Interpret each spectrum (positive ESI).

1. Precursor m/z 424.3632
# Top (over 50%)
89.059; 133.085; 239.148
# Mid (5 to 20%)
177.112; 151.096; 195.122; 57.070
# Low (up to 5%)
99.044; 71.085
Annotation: Likely Laureth-5, CCCCCCCCCCCCOCCOCCOCCOCCOCCO or a close isomer (C22H46O6, [M+NH4]+). Confidence 0.77. RT = 952 s.
Ranked candidates for C22H46O6 [M+NH4]+: Laureth-5, CCCCCCCCCCCCOCCOCCOCCOCCOCCO 49%; CCCCCCCCCCC(C)OCCOCCOCCOCCOCCO 17%; CCCCCCCCCC(CC)OCCOCCOCCOCCOCCO 9%; CCCCCCCC(CCCC)OCCOCCOCCOCCOCCO 4%; something else 21%
Peak assignments: 57.070 = C4H9+; 71.085 = C5H11+; 99.044 = C5H7O2+; 151.096 = C6H15O4+; 195.122 = C8H19O5+; 239.148 = C10H23O6+ loss of C12H27N

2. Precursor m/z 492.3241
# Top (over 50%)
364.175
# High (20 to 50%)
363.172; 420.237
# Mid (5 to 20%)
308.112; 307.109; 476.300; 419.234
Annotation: The ion is C28H47NO4P+. This ion alone may not settle the call. Some main peaks are unassigned, so the spectrum may be mixed. RT = 953 s

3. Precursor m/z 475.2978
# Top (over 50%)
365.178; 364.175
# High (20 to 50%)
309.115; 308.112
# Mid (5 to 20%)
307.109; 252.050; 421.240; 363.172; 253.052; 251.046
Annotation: The ion is C28H44O4P+. A better scan would help confirm this. Some main peaks are unassigned, so the spectrum may be mixed. RT = 954 s

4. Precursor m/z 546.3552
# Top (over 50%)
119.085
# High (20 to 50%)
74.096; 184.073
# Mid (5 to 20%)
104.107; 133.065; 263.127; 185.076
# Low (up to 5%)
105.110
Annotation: A weak lead: LPC 20:3, C28H52NO7P, [M+H]+. A better scan would help confirm this. Confidence 0.64. RT = 954 s.
Peak assignments: 74.096 = C4H12N+; 104.107 = C5H14NO+; 119.085 = C9H11+; 133.065 = C9H9O+; 184.073 = C5H15NO4P+; 263.127 = C15H19O4+

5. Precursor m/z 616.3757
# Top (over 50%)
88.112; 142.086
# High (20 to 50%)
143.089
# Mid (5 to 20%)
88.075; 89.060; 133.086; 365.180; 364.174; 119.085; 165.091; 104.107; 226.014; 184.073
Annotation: Small ions: 165.091 C10H13O2+, 142.086 C7H12NO2+, 133.086 C6H13O3+, 119.085 C9H11+, 104.107 C5H14NO+, 89.060 C4H9O2+, 88.112 C5H14N+, 88.075 C4H10NO+. RT = 955 s

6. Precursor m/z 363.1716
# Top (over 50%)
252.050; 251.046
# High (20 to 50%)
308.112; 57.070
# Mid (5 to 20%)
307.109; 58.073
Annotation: Best ion formula, uncertain: C20H28O4P+. Possibly formed in the source. Some main peaks are unassigned, so the spectrum may be mixed. RT = 955 s

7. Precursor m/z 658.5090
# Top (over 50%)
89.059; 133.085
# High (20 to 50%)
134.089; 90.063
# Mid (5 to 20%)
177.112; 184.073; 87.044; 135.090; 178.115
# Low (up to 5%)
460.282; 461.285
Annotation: Ion C33H72NO11+, likely [M+NH4]+ of C33H68O11; structure open. Likely class: Organooxygen compounds. Confidence 0.73. RT = 957 s.
Ranked candidates for C33H68O11 [M+NH4]+: CCCCCCCCCCCC(C)OCCOCCOCCOCCOCCOCCOCCOCCOCCOCCO 21%; C13-Alcohol-10-ethoxylate, CCCCCCCCCCCCCOCCOCCOCCOCCOCCOCCOCCOCCOCCOCCO 17%; something else 62%
Peak assignments: 87.044 = C4H7O2+; 89.059 = C4H9O2+; 133.085 = C6H13O3+; 177.112 = C8H17O4+

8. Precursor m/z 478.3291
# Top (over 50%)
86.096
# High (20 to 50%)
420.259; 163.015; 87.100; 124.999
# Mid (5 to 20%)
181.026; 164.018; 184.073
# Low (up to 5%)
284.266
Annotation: Likely the lipid LPC 16:0 (C24H50NO7P, [M+H-H2O]+). Confidence 0.79. RT = 957 s.
Peak assignments: 86.096 = C5H12N+; 124.999 = C2H6O4P+; 163.015 = C5H8O4P+; 181.026 = C5H10O5P+; 184.073 = C5H15NO4P+

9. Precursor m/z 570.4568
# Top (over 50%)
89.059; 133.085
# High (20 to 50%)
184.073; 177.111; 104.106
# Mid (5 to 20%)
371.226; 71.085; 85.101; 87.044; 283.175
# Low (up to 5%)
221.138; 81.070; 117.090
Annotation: Small ions: 133.085 C6H13O3+, 104.106 C5H14NO+, 89.059 C4H9O2+, 87.044 C4H7O2+, 85.101 C6H13+, 71.085 C5H11+. RT = 958 s

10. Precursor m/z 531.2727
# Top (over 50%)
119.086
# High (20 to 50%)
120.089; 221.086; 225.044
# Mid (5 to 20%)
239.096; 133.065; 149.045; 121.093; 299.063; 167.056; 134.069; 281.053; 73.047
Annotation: Small ions: 167.056 C6H7N4O2+, 149.045 C6H5N4O+. RT = 959 s

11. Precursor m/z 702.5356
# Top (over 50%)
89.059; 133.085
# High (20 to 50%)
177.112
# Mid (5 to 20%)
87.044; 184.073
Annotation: Ion C35H76NO12+, likely [M+NH4]+ of C35H72O12; structure open. Confidence 0.84. RT = 959 s.
Ranked candidates for C35H72O12 [M+NH4]+: CCCCCCCCCCCCCOCCOCCOCCOCCOCCOCCOCCOCCOCCOCCOCCO 46%; CC(C)CCCCCCCCCCOCCOCCOCCOCCOCCOCCOCCOCCOCCOCCOCCO 4%; something else 50%
Peak assignments: 87.044 = C4H7O2+; 89.059 = C4H9O2+; 133.085 = C6H13O3+; 177.112 = C8H17O4+

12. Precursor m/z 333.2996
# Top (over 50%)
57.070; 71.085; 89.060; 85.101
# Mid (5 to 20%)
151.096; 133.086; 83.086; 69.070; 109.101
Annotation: [M+H]+ of C19H40O4; a weak lead is 2-[2-(2-tridecoxyethoxy)ethoxy]ethanol, CCCCCCCCCCCCCOCCOCCOCCO or something close to it. Likely class: Organooxygen compounds. Confidence 0.64. RT = 960 s.
Ranked candidates for C19H40O4 [M+H]+: 2-[2-(2-tridecoxyethoxy)ethoxy]ethanol, CCCCCCCCCCCCCOCCOCCOCCO 64%; 2-[2-[2-(11-methyldodecoxy)ethoxy]ethoxy]ethanol, CC(C)CCCCCCCCCCOCCOCCOCCO 4%; something else 32%
Peak assignments: 57.070 = C4H9+; 69.070 = C5H9+; 71.085 = C5H11+; 83.086 = C6H11+; 85.101 = C6H13+; 109.101 = C8H13+; 151.096 = C6H15O4+ loss of C13H26

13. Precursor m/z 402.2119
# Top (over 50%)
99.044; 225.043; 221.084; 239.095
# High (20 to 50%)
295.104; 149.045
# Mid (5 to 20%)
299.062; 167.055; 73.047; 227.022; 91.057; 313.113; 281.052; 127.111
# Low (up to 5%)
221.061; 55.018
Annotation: Likely siloxane background ion. Confidence 0.95. RT = 960 s

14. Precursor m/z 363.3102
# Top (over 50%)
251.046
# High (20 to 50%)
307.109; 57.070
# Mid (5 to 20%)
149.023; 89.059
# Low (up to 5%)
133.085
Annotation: Best ion formula, uncertain: C20H43O5+. Some main peaks are unassigned, so the spectrum may be mixed. RT = 960 s

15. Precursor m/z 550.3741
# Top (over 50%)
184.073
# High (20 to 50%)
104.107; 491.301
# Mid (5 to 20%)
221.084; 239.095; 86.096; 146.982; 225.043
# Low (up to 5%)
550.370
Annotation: Mass differences fit C3H9N to 491.301. Small ions: 104.107 C5H14NO+, 86.096 C5H12N+. RT = 966 s

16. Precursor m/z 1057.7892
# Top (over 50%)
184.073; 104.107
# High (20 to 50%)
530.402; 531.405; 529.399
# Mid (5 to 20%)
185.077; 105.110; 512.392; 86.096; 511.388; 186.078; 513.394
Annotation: Small ions: 104.107 C5H14NO+, 86.096 C5H12N+. RT = 966 s

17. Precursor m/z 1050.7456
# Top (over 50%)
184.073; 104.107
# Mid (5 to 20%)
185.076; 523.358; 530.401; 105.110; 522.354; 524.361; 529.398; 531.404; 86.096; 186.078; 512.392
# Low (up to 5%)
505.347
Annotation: Small ions: 104.107 C5H14NO+, 86.096 C5H12N+. RT = 966 s

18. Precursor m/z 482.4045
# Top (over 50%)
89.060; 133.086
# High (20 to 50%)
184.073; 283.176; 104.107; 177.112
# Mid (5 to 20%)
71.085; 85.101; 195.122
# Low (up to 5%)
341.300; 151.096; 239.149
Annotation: Small ions: 133.086 C6H13O3+, 104.107 C5H14NO+, 89.060 C4H9O2+, 85.101 C6H13+, 71.085 C5H11+. RT = 967 s

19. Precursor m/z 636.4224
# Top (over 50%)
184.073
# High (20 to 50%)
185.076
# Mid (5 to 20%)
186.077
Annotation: Ion C32H63NO9P+, likely [M+H]+ of C32H62NO9P; structure open. Likely class: Glycerophospholipids. Confidence 0.82. RT = 968 s.
Peak assignments: 184.073 = C5H15NO4P+

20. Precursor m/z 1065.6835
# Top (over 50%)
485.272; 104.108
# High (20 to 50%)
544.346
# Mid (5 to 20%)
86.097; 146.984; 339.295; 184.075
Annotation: The ion is C52H104N2NaO14P2+. This ion alone may not settle the call. RT = 968 s

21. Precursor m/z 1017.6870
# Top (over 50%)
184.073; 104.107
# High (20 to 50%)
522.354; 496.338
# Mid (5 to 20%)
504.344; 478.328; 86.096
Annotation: Small ions: 104.107 C5H14NO+, 86.096 C5H12N+. RT = 969 s

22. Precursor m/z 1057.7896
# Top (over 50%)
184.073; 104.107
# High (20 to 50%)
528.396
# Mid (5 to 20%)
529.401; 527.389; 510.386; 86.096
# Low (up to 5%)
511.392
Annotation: Small ions: 104.107 C5H14NO+, 86.096 C5H12N+. RT = 969 s

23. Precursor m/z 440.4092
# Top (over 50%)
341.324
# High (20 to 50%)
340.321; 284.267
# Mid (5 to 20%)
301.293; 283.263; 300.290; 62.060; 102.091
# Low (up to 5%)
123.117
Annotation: Best ion formula, uncertain: C27H54NO3+. Some main peaks are unassigned, so the spectrum may be mixed. RT = 970 s

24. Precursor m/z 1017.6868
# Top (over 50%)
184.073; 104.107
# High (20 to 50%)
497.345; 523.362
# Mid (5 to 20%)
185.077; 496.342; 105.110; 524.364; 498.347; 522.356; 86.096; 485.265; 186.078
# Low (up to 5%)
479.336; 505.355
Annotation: Small ions: 104.107 C5H14NO+, 86.096 C5H12N+. RT = 970 s

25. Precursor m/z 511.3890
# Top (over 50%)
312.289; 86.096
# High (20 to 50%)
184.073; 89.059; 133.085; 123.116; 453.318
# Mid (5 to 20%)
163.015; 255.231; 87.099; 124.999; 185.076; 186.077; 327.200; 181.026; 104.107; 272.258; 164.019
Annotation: Small ions: 133.085 C6H13O3+, 123.116 C9H15+, 104.107 C5H14NO+, 89.059 C4H9O2+, 86.096 C5H12N+. RT = 970 s

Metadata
Organism: Homo sapiens
Instrument: Orbitrap Eclipse
Study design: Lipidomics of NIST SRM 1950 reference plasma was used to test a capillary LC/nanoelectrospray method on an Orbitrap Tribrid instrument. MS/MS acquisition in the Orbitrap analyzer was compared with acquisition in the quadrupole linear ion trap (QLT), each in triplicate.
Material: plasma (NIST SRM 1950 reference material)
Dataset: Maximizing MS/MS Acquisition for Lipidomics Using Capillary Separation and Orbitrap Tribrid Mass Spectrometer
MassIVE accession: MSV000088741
